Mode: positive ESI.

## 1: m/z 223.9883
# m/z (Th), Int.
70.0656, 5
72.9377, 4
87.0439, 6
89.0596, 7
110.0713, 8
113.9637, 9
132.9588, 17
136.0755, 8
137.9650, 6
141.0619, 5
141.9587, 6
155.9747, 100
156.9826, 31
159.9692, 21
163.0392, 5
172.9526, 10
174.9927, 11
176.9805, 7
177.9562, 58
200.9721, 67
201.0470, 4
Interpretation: Likely inorganic or metal-containing ion. Estimated probability 0.80. Retention time: 1.4 min.

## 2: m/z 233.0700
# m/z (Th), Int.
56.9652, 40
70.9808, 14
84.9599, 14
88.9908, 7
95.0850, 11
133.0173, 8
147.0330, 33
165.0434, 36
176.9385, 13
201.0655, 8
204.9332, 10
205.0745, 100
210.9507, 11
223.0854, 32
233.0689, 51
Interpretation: Likely calcium adduct ion: CaC8H17O5+. Estimated probability 0.78. Retention time: 1.4 min.

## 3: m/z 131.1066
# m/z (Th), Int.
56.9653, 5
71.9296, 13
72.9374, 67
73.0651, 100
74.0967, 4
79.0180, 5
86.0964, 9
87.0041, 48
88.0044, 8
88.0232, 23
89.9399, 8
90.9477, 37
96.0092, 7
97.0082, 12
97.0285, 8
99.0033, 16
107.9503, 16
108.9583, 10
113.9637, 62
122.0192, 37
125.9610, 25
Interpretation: C7H15O2+; most likely C7H14O2 as [M+H]+. No structure assigned. Some main peaks are unassigned, so the spectrum may be mixed. Retention time: 1.4 min.

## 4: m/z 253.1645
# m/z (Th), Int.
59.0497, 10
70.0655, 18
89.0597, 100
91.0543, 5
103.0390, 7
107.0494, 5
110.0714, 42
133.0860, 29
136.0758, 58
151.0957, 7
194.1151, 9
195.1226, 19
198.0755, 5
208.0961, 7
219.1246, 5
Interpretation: Fragments with one fitting formula: 136.0758 C8H10NO+, 133.0860 C6H13O3+, 110.0714 C5H8N3+, 89.0597 C4H9O2+, 70.0655 C4H8N+, 59.0497 C3H7O+. No confident formula. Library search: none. Retention time: 1.4 min.

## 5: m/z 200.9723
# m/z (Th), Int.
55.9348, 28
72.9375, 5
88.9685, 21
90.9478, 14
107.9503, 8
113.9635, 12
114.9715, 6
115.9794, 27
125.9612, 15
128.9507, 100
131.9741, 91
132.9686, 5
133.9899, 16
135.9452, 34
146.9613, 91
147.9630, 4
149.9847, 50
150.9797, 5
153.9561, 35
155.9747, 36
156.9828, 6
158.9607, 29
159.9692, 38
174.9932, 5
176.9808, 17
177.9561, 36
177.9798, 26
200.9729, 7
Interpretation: Likely iron adduct ion: FeC5H7NO4+. This scan alone may not settle the call. Estimated probability 0.95. Retention time: 1.5 min.

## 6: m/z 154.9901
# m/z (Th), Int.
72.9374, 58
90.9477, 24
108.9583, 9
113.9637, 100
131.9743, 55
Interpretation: Likely inorganic or metal-containing ion. Estimated probability 0.80. Retention time: 1.5 min.

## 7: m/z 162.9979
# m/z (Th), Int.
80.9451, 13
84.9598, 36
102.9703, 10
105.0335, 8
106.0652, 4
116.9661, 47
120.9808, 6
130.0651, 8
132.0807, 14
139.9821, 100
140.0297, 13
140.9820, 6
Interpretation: Likely inorganic or metal-containing ion. This scan alone may not settle the call. Estimated probability 0.78. Retention time: 1.5 min.

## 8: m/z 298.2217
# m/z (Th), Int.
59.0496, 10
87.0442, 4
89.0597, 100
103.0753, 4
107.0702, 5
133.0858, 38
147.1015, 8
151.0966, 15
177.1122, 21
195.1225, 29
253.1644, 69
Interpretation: Tentative composition C13H32NO6+. Estimated probability 0.61. Retention time: 1.5 min.
Peaks: 59.0496 C3H7O+; 87.0442 C4H7O2+; 89.0597 C4H9O2+; 103.0753 C5H11O2+; 107.0702 C4H11O3+; 133.0858 C6H13O3+; 147.1015 C7H15O3+; 151.0966 C6H15O4+; 195.1225 C8H19O5+; 253.1644 C11H25O6+

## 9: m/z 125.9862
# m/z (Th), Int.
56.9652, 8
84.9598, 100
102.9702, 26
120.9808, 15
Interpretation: Likely calcium adduct ion: CaC3H4NO2+. Estimated probability 0.65. Retention time: 1.6 min.

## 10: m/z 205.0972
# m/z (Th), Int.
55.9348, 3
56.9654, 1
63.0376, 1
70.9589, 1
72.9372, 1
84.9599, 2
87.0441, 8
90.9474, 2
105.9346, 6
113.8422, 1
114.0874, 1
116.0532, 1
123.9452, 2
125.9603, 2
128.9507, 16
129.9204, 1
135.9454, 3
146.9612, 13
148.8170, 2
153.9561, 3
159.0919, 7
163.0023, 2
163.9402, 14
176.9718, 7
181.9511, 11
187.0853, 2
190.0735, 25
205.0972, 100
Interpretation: C11H13N2O2+; most likely C11H12N2O2 as [M+H]+. No structure assigned. Retention time: 1.6 min.

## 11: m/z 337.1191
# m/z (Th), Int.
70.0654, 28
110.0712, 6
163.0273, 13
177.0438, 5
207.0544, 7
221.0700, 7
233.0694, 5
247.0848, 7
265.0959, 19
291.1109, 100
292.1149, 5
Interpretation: Fragments with one fitting formula: 110.0712 C5H8N3+, 70.0654 C4H8N+. No confident formula. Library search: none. Retention time: 1.6 min.

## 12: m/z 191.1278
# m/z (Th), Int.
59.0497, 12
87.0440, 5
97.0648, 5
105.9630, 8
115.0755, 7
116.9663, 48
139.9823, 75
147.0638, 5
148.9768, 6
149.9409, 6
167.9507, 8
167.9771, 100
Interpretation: Tentative composition C9H19O4+. This spectrum alone may not be enough to confirm it. Some main peaks are unassigned, so the spectrum may be mixed. Retention time: 1.6 min.

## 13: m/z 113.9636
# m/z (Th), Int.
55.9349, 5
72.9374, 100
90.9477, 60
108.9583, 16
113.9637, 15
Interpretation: Likely iron adduct ion: FeC2H4NO+. Estimated probability 0.97. Retention time: 1.6 min.

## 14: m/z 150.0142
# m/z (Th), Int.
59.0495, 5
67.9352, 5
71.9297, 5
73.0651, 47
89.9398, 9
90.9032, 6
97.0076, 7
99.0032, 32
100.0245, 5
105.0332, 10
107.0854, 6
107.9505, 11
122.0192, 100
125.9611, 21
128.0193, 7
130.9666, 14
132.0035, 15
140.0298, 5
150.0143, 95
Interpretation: Mass differences fit H2O to 132.0035, CO to 122.0192. No confident formula. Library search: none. Retention time: 1.6 min.

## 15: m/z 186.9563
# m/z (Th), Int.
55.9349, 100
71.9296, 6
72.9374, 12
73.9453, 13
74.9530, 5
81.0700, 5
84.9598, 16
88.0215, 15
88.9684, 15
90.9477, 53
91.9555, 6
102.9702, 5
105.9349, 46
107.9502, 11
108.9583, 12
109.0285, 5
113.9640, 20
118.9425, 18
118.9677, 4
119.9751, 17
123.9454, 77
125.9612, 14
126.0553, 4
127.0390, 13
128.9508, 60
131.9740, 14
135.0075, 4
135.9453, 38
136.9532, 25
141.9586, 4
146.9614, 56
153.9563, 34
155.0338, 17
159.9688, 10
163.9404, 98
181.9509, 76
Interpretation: Likely inorganic or metal-containing ion. Estimated probability 0.80. Retention time: 1.6 min.

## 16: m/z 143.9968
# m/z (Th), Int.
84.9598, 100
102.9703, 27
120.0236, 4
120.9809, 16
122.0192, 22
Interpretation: Likely inorganic or metal-containing ion. Estimated probability 0.80. Retention time: 1.6 min.

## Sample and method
Organism or sample type: Homo sapiens
Mass spectrometer: Q Exactive
Preparation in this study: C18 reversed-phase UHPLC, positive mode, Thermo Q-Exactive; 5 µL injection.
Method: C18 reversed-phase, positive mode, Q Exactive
Time: 16:00
Dataset: SEED - - part 1 Jan 2018
